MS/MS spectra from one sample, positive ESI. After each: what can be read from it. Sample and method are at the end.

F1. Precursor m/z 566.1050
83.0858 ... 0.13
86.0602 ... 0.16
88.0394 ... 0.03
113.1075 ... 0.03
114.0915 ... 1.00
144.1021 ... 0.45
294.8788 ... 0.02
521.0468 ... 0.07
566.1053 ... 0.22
Fragments with one fitting formula: 144.1021 C7H14NO2+, 114.0915 C6H12NO+, 86.0602 C4H8NO+, 83.0858 C6H11+. No confident formula. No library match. tR 6.0 min.

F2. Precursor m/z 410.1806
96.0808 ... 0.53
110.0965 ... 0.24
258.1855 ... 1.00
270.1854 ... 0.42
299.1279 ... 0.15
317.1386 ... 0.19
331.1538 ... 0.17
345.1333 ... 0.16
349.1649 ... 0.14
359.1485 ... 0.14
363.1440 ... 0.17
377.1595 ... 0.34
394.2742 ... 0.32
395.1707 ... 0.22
Composition C20H28NO8+; not identified further. A better scan would help confirm this. (p = 0.95). tR 6.3 min.
Peak formulas, by exact mass: m/z 363.1440 C19H23O7+; m/z 349.1649 C19H25O6+; m/z 345.1333 C19H21O6+; m/z 331.1538 C19H23O5+; m/z 317.1386 C18H21O5+; m/z 299.1279 C18H19O4+; m/z 270.1854 C18H24NO+; m/z 258.1855 C17H24NO+

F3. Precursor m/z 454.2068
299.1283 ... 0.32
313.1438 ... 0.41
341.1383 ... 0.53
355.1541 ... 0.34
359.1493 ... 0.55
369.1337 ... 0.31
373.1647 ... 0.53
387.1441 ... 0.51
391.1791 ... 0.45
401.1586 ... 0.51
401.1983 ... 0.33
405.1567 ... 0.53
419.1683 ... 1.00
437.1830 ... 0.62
Composition C22H32NO9+; not identified further. (p = 1.00). tR 6.1 min.
Peak formulas, by exact mass: m/z 387.1441 C21H23O7+; m/z 373.1647 C21H25O6+; m/z 369.1337 C21H21O6+; m/z 359.1493 C20H23O6+; m/z 355.1541 C21H23O5+; m/z 341.1383 C20H21O5+; m/z 313.1438 C19H21O4+

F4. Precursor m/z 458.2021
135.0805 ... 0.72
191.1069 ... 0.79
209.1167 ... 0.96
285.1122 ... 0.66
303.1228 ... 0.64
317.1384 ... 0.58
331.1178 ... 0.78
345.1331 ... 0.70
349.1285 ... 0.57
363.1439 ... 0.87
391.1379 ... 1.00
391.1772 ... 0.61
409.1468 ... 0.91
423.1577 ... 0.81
Ion C21H32NO10+, likely [M+NH4]+ of C21H28O10; structure open. (p = 0.93). tR 6.7 min.
Peak formulas, by exact mass: m/z 363.1439 C19H23O7+; m/z 349.1285 C18H21O7+; m/z 345.1331 C19H21O6+; m/z 331.1178 C18H19O6+; m/z 317.1384 C18H21O5+; m/z 209.1167 C12H17O3+; m/z 191.1069 C12H15O2+; m/z 135.0805 C9H11O+

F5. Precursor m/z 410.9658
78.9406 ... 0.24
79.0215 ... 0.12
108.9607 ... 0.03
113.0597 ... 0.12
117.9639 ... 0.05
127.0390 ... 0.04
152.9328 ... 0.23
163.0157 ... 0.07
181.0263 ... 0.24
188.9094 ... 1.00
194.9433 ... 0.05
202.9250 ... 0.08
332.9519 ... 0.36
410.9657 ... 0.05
Likely inorganic or metal-containing ion. (p = 0.80). tR 6.4 min.

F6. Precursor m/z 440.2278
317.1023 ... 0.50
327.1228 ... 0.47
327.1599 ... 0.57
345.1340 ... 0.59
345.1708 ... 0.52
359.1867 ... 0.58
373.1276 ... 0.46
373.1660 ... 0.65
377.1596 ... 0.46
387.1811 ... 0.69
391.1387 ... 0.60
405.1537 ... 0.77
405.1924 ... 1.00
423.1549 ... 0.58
Ion C22H34NO8+, likely [M+NH4]+ of C22H30O8; structure open. (p = 0.95). tR 6.7 min.
Peak formulas, by exact mass: m/z 387.1811 C22H27O6+; m/z 377.1596 C20H25O7+; m/z 359.1867 C21H27O5+; m/z 345.1708 C20H25O5+; m/z 345.1340 C19H21O6+; m/z 327.1599 C20H23O4+; m/z 327.1228 C19H19O5+

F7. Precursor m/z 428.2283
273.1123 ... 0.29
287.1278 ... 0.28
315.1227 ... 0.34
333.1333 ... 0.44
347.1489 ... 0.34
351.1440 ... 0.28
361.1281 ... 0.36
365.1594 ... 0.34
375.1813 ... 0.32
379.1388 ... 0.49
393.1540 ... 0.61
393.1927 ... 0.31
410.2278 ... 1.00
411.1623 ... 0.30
Ion C21H34NO8+, likely [M+NH4]+ of C21H30O8; structure open. tR 6.3 min.

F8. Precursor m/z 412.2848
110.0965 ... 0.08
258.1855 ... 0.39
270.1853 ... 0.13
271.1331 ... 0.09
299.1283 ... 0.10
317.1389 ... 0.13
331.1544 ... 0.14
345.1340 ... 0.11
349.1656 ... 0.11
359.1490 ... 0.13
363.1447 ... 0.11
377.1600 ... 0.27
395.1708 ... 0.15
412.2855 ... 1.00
Composition C26H38NO3+; not identified further. tR 6.1 min.

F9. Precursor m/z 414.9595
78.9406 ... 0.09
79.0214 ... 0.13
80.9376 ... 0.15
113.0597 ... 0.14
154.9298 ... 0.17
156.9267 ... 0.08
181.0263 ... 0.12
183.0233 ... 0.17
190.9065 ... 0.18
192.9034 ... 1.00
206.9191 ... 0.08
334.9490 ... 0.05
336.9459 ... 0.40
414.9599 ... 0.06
Likely inorganic or metal-containing ion. (p = 0.80). tR 6.4 min.

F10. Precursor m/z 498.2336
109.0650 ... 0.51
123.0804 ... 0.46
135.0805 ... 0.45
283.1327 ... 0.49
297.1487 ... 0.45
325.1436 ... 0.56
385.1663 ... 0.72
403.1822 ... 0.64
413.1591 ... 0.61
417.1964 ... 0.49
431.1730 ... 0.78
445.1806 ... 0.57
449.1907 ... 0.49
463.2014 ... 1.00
Ion C24H36NO10+, likely [M+NH4]+ of C24H32O10; structure open. (p = 0.96). tR 6.5 min.
Peak formulas, by exact mass: m/z 413.1591 C23H25O7+; m/z 135.0805 C9H11O+; m/z 123.0804 C8H11O+; m/z 109.0650 C7H9O+

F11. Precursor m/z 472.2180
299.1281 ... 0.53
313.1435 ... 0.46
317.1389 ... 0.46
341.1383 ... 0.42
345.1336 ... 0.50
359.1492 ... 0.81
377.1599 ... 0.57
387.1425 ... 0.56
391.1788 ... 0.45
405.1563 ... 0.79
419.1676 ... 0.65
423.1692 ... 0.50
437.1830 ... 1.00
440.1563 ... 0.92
Composition C22H34NO10+; not identified further. (p = 0.99). tR 6.2 min.
Peak formulas, by exact mass: m/z 377.1599 C20H25O7+; m/z 359.1492 C20H23O6+; m/z 345.1336 C19H21O6+; m/z 341.1383 C20H21O5+; m/z 313.1435 C19H21O4+

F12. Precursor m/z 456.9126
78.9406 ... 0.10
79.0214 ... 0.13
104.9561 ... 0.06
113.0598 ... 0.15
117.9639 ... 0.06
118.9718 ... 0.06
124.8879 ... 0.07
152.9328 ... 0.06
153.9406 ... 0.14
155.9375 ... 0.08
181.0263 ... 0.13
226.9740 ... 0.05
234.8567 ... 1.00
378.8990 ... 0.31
Likely inorganic or metal-containing ion. (p = 0.80). tR 6.5 min.

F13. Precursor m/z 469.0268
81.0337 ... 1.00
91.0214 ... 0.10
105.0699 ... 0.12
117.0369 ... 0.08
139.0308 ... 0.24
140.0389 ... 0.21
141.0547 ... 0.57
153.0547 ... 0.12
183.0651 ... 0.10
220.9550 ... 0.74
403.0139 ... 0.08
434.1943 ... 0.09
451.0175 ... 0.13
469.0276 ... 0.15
Losses from the precursor: H2O to 451.0175. Fragments with one fitting formula: 153.0547 C8H9O3+, 141.0547 C7H9O3+, 105.0699 C8H9+, 81.0337 C5H5O+. No confident formula. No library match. tR 6.1 min.

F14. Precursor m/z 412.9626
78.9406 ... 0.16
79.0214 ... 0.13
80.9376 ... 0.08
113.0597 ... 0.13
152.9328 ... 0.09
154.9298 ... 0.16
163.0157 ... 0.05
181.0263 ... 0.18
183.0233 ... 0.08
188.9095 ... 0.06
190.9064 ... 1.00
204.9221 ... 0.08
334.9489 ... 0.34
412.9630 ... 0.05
Likely inorganic or metal-containing ion. (p = 0.80). tR 6.4 min.

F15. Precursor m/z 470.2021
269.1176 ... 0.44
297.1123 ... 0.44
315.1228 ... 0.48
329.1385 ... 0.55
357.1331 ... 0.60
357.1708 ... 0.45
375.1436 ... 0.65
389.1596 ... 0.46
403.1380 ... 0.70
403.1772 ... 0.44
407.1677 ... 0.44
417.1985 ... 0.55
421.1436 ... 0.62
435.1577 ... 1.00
Ion C22H32NO10+, likely [M+NH4]+ of C22H28O10; structure open. (p = 0.93). tR 6.3 min.
Peak formulas, by exact mass: m/z 403.1380 C21H23O8+; m/z 389.1596 C21H25O7+; m/z 375.1436 C20H23O7+; m/z 357.1708 C21H25O5+; m/z 357.1331 C20H21O6+; m/z 329.1385 C19H21O5+

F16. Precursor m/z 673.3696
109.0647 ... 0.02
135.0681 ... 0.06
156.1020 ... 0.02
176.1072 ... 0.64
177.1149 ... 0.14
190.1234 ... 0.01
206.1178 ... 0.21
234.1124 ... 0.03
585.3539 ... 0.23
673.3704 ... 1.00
Ranked ion formulas (unconfirmed): C36H53N2O10+ (100% of fragment height). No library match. tR 6.4 min.

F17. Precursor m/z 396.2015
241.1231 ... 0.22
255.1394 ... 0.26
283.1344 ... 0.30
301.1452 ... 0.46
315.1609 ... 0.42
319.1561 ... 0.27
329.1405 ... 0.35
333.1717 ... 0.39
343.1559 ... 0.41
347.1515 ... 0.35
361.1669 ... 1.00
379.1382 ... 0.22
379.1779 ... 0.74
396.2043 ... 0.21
Composition C20H30NO7+; not identified further. A better scan would help confirm this. tR 6.6 min.

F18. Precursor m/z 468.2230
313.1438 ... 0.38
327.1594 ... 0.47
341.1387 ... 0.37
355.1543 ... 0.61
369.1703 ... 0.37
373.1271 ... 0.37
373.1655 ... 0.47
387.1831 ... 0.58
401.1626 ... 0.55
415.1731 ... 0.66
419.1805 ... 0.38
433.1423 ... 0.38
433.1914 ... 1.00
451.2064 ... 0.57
Ion C23H34NO9+, likely [M+NH4]+ of C23H30O9; structure open. tR 6.3 min.

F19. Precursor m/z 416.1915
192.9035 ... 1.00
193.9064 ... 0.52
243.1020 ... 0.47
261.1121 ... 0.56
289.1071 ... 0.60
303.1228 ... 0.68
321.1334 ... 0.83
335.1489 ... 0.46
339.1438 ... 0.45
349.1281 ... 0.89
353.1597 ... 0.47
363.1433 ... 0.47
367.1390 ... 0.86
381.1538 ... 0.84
Ion C19H30NO9+, likely [M+NH4]+ of C19H26O9; structure open. (p = 0.97). tR 6.4 min.
Peak formulas, by exact mass: m/z 381.1538 C19H25O8+; m/z 367.1390 C18H23O8+; m/z 363.1433 C19H23O7+; m/z 353.1597 C18H25O7+; m/z 349.1281 C18H21O7+; m/z 339.1438 C17H23O7+; m/z 335.1489 C18H23O6+; m/z 321.1334 C17H21O6+; m/z 303.1228 C17H19O5+; m/z 289.1071 C16H17O5+

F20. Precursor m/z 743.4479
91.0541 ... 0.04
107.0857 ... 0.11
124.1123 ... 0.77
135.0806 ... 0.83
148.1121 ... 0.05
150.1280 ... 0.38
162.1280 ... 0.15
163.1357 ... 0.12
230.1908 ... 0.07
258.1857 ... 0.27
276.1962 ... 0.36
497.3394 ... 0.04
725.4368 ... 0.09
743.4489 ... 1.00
Losses from the precursor: H2O to 725.4368. Ranked ion formulas (unconfirmed): C41H63N2O10+ (97% of fragment height). The first would be C41H62N2O10 as [M+H]+. Assuming C41H63N2O10+: assigned ions: 725.4368 C41H61N2O9+, 276.1962 C17H26NO2+, 258.1857 C17H24NO+, 230.1908 C16H24N+, 162.1280 C11H16N+, 150.1280 C10H16N+, 148.1121 C10H14N+, 135.0806 C9H11O+, 124.1123 C8H14N+, 107.0857 C8H11+, 91.0541 C7H7+. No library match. tR 6.1 min.

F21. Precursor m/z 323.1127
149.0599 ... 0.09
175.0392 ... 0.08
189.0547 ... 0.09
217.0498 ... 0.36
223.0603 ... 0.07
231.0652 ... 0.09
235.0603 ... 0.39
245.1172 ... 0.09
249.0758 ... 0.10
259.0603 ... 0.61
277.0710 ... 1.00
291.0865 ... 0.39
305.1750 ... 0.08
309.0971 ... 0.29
Ion C16H19O7+, likely [M+H]+ of C16H18O7; structure open. (p = 0.88). tR 6.3 min.
Peak formulas, by exact mass: m/z 309.0971 C15H17O7+; m/z 291.0865 C15H15O6+; m/z 277.0710 C14H13O6+; m/z 259.0603 C14H11O5+; m/z 249.0758 C13H13O5+; m/z 245.1172 C15H17O3+; m/z 235.0603 C12H11O5+; m/z 231.0652 C13H11O4+; m/z 223.0603 C11H11O5+; m/z 217.0498 C12H9O4+; m/z 189.0547 C11H9O3+; m/z 175.0392 C10H7O3+; m/z 149.0599 C9H9O2+

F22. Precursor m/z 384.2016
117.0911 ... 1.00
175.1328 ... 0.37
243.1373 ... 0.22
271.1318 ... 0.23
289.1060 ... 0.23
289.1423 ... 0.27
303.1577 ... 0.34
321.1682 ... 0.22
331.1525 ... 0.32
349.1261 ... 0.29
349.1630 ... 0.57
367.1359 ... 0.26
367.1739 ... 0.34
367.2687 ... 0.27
Composition C19H30NO7+; not identified further. A better scan would help confirm this. tR 6.2 min.

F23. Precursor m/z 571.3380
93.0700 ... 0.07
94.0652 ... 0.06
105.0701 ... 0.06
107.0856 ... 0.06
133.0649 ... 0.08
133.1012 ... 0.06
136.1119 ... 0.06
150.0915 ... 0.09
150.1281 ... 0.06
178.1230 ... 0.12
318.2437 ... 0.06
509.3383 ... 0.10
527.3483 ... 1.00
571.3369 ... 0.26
Ion C32H47N2O7+, likely [M+H]+ of C32H46N2O7; structure open. (p = 0.89). tR 6.4 min.
Peak formulas, by exact mass: m/z 571.3369 C32H47N2O7+ (precursor); m/z 527.3483 C31H47N2O5+; m/z 509.3383 C31H45N2O4+; m/z 318.2437 C20H32NO2+; m/z 178.1230 C11H16NO+; m/z 150.1281 C10H16N+; m/z 150.0915 C9H12NO+; m/z 136.1119 C9H14N+; m/z 133.1012 C10H13+; m/z 133.0649 C9H9O+; m/z 107.0856 C8H11+; m/z 105.0701 C8H9+; m/z 94.0652 C6H8N+; m/z 93.0700 C7H9+

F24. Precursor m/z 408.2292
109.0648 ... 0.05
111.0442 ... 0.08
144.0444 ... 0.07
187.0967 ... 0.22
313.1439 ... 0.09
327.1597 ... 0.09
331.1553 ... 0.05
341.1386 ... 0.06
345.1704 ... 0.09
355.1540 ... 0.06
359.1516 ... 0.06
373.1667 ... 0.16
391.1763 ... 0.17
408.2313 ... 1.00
Fragments with one fitting formula: 111.0442 C6H7O2+, 109.0648 C7H9O+. No confident formula. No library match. tR 6.6 min.

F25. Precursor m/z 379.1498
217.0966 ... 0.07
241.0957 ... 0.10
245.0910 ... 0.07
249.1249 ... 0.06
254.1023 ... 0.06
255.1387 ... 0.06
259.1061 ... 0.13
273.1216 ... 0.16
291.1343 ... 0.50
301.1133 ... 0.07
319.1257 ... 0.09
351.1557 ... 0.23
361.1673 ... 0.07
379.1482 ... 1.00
Best ion formula, uncertain: C18H23N2O7+. (p = 0.89). tR 5.8 min.
Peak formulas, by exact mass: m/z 379.1482 C18H23N2O7+ (precursor); m/z 351.1557 C17H23N2O6+; m/z 291.1343 C15H19N2O4+; m/z 273.1216 C12H19NO6+•; m/z 259.1061 C11H17NO6+•; m/z 255.1387 C17H19O2+; m/z 254.1023 C12H16NO5+; m/z 217.0966 C12H13N2O2+

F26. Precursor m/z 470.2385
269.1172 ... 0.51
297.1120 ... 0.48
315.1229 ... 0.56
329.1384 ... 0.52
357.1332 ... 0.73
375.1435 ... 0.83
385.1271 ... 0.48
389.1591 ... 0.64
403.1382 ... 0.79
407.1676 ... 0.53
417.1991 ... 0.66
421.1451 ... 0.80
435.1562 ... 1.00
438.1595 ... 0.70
Composition C23H36NO9+; not identified further. tR 6.3 min.

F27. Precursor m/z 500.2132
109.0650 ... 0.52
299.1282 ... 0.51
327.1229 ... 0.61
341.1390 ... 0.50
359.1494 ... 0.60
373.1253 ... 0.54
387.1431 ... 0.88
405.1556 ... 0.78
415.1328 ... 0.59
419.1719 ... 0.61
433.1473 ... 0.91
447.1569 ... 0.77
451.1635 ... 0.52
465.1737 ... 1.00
Composition C23H34NO11+; not identified further. (p = 1.00). tR 5.8 min.
Peak formulas, by exact mass: m/z 405.1556 C21H25O8+; m/z 387.1431 C21H23O7+; m/z 359.1494 C20H23O6+; m/z 341.1390 C20H21O5+; m/z 109.0650 C7H9O+

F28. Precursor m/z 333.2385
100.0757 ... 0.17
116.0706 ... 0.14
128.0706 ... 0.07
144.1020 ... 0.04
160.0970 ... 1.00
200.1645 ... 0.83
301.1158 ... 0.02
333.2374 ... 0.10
Best ion formula, uncertain: C16H33N2O5+. (p = 0.57). tR 6.5 min.
Peak formulas, by exact mass: m/z 333.2374 C16H33N2O5+ (precursor); m/z 200.1645 C11H22NO2+; m/z 160.0970 C7H14NO3+; m/z 128.0706 C6H10NO2+; m/z 116.0706 C5H10NO2+; m/z 100.0757 C5H10NO+
Possible structures for C16H32N2O5 [M+H]+ (probability): CCCCN(CCCC)C(=O)OCCN(CCO)CC(=O)OC (in silico) 0.10; not listed 0.90

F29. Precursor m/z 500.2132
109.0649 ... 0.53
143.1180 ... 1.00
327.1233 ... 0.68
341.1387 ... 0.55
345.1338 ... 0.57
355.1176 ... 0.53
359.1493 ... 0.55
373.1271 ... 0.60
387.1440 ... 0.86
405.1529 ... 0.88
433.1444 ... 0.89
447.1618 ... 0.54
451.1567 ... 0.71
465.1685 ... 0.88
Composition C23H34NO11+; not identified further. (p = 0.99). tR 6.2 min.
Peak formulas, by exact mass: m/z 387.1440 C21H23O7+; m/z 359.1493 C20H23O6+; m/z 355.1176 C20H19O6+; m/z 341.1387 C20H21O5+; m/z 109.0649 C7H9O+

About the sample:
Source given for the study: Ocean Environmental Samples
Acquired on: Q Exactive
Method: Q Exactive LC-MS
Study: 220420 PlumesBlooms EnvMetabOrbi
Accession: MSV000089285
